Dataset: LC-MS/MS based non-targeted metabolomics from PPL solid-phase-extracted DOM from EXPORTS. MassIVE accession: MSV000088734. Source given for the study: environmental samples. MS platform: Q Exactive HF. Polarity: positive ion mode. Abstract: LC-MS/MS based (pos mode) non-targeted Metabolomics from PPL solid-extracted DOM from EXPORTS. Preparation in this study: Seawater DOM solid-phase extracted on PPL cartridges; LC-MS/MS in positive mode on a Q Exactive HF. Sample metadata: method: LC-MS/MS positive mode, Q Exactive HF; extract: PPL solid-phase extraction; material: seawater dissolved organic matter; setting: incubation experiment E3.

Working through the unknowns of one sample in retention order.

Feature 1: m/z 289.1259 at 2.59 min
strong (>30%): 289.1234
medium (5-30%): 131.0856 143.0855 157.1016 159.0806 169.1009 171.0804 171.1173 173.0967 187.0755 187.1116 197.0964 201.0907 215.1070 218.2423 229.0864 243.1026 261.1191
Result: By mass alone: 171.1173 C13H15+, 159.0806 C11H11O+, 157.1016 C12H13+, 131.0856 C10H11+.

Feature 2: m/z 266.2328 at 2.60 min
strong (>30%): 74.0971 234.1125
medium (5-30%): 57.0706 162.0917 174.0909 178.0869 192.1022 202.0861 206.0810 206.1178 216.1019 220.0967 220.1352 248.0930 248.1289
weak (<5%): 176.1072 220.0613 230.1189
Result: Tentative composition C13H32NO4+. This spectrum alone may not be enough to confirm it.

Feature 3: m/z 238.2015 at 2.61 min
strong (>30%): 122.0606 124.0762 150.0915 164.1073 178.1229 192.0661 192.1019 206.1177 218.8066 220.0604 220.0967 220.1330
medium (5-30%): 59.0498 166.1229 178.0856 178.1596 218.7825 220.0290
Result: Unassigned.

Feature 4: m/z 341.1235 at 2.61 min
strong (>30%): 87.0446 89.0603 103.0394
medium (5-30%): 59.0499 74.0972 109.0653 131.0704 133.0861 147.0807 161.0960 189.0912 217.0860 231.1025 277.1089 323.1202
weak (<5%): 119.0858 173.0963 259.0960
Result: Likely formula C16H20O8 ([M+H]+, ion C16H21O8+). (p = 0.87).
Annotated peaks: 231.1025 C14H15O3+; 217.0860 C13H13O3+; 189.0912 C12H13O2+; 173.0963 C12H13O+; 161.0960 C11H13O+; 147.0807 C10H11O+; 133.0861 C6H13O3+; 131.0704 C6H11O3+; 119.0858 C9H11+; 109.0653 C7H9O+; 103.0394 C4H7O3+; 89.0603 C4H9O2+; 87.0446 C4H7O2+; 59.0499 C3H7O+

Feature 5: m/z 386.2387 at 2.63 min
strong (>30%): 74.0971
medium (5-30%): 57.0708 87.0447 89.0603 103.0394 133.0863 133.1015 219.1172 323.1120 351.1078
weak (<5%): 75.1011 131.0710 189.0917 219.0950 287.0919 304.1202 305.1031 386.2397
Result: Tentative composition C16H36NO9+. (p = 0.84).
Annotated peaks: 386.2397 C16H36NO9+ precursor; 133.1015 C10H13+; 133.0863 C6H13O3+; 131.0710 C6H11O3+; 103.0394 C4H7O3+; 89.0603 C4H9O2+; 87.0447 C4H7O2+; 57.0708 C4H9+

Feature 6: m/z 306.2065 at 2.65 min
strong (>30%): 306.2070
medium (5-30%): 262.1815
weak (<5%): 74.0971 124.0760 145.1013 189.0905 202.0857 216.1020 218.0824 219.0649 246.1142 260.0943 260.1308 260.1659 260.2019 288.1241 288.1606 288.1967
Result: Likely formula C18H27NO3 ([M+H]+, ion C18H28NO3+).

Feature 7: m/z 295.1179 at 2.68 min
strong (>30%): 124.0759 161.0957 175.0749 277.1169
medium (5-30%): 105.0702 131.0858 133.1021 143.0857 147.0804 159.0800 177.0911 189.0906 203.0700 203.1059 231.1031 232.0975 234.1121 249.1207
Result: Neutral losses: CH2O2 + H2O to 231.1031. By mass alone: 147.0804 C10H11O+, 143.0857 C11H11+, 131.0858 C10H11+, 124.0759 C7H10NO+, 105.0702 C8H9+.

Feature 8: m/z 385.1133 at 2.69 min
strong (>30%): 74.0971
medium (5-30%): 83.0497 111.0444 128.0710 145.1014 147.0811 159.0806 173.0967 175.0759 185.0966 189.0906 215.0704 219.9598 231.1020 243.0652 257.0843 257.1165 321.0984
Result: Tentative composition C17H21O10+. This scan alone may not settle the call. (p = 0.75).
Annotated peaks: 321.0984 C16H17O7+ loss of CH2O2 + H2O; 243.0652 C14H11O4+; 231.1020 C14H15O3+; 215.0704 C13H11O3+; 189.0906 C12H13O2+; 185.0966 C13H13O+; 175.0759 C11H11O2+; 173.0967 C12H13O+; 159.0806 C11H11O+; 147.0811 C10H11O+; 145.1014 C11H13+; 111.0444 C6H7O2+; 83.0497 C5H7O+

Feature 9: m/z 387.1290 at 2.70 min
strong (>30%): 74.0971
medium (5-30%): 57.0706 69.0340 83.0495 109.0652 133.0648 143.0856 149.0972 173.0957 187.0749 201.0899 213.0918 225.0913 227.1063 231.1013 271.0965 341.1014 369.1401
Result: Tentative composition C17H23O10+. Another ion of the same compound would help confirm this. Some main peaks are unassigned, so the spectrum may be mixed.

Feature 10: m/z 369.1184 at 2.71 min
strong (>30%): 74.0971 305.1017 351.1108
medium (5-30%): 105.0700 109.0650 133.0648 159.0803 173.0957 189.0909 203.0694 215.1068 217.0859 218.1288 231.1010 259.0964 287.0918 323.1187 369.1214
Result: Likely formula C17H20O9 ([M+H]+, ion C17H21O9+). (p = 0.85).
Annotated peaks: 369.1214 C17H21O9+ precursor; 287.0918 C16H15O5+ loss of CH6O4; 259.0964 C15H15O4+; 217.0859 C13H13O3+; 215.1068 C14H15O2+; 189.0909 C12H13O2+; 173.0957 C12H13O+; 159.0803 C11H11O+; 133.0648 C9H9O+; 109.0650 C7H9O+; 105.0700 C8H9+

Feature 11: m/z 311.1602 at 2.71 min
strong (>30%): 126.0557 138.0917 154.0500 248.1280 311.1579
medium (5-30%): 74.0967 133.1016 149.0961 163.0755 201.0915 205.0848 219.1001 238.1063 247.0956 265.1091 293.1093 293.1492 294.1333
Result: Neutral losses: NH3 to 294.1333. By mass alone: 154.0500 C7H8NO3+, 149.0961 C10H13O+, 138.0917 C8H12NO+, 133.1016 C10H13+, 126.0557 C6H8NO2+, 74.0967 C4H12N+.

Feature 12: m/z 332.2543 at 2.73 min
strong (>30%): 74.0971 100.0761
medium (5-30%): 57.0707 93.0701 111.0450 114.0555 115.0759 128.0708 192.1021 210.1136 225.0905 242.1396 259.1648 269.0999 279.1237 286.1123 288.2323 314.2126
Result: By mass alone: 128.0708 C6H10NO2+, 115.0759 C6H11O2+, 114.0555 C5H8NO2+, 100.0761 C5H10NO+, 93.0701 C7H9+, 74.0971 C4H12N+. Formula candidates: C16H34N3O4+ (39% of fragment height).

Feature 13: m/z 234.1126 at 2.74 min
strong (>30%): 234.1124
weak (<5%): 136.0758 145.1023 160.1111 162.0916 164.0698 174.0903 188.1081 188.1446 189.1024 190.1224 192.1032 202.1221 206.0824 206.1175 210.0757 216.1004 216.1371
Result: The ion is C13H16NO3+.

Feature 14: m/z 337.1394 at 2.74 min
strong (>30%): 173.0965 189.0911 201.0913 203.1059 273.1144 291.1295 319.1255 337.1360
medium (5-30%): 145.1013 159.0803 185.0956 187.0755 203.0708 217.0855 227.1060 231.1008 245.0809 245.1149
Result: By mass alone: 145.1013 C11H13+.

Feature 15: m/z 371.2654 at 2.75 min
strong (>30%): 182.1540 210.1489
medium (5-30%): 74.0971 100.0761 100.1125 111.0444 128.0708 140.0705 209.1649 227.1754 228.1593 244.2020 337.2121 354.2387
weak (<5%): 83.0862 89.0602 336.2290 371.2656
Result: Likely N'-[6-[(6-amino-6-oxohexanoyl)amino]hexyl]hexanediamide, NC(=O)CCCCC(=O)NCCCCCCNC(=O)CCCCC(N)=O (C18H34N4O4, [M+H]+). (p = 0.76).
Ranked candidates for C18H34N4O4 [M+H]+: N'-[6-[(6-amino-6-oxohexanoyl)amino]hexyl]hexanediamide, NC(=O)CCCCC(=O)NCCCCCCNC(=O)CCCCC(N)=O (0.76); not listed (0.24)
Annotated peaks: 371.2656 C18H35N4O4+ precursor; 336.2290 C18H30N3O3+ loss of H2O + NH3; 244.2020 C12H26N3O2+; 228.1593 C12H22NO3+; 227.1754 C12H23N2O2+; 210.1489 C12H20NO2+; 209.1649 C12H21N2O+; 182.1540 C11H20NO+; 140.0705 C7H10NO2+; 128.0708 C6H10NO2+; 111.0444 C6H7O2+; 100.1125 C6H14N+; 100.0761 C5H10NO+; 74.0971 C4H12N+
